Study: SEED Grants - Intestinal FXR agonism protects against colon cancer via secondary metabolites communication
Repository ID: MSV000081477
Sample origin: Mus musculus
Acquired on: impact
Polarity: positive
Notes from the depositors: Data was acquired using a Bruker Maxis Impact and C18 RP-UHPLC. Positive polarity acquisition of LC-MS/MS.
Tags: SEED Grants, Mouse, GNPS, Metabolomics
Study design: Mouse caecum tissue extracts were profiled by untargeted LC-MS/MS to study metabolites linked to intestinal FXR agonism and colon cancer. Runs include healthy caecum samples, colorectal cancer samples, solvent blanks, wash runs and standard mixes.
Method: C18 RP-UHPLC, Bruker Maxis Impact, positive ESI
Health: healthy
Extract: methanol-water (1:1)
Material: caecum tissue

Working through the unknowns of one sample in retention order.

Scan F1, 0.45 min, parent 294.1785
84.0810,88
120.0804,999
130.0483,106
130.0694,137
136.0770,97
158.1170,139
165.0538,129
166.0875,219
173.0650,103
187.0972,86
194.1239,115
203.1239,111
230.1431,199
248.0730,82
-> Low-mass fragments fit 84.0810 C5H10N+.

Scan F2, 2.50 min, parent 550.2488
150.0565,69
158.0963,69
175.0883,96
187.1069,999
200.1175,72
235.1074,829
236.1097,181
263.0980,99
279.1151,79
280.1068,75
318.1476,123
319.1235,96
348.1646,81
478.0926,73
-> Low-mass fragments fit 158.0963 C11H12N+.

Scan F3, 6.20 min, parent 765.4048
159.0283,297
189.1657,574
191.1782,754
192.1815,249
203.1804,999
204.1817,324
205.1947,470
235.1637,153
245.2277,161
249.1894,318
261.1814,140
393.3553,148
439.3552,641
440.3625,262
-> C40H61O14+; most likely C40H60O14 as [M+H]+. No structure assigned.

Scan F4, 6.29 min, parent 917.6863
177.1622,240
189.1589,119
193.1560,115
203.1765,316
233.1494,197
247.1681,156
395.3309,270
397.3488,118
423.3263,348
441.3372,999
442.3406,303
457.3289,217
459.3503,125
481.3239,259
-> Ion formula probably C58H93O8+. Another ion of the same compound would help confirm this.

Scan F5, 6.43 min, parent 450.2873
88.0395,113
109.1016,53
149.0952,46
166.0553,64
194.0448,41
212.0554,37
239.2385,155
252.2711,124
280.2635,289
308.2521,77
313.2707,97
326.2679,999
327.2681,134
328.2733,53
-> Low-mass fragments fit 109.1016 C8H13+, 88.0395 C3H6NO2+.
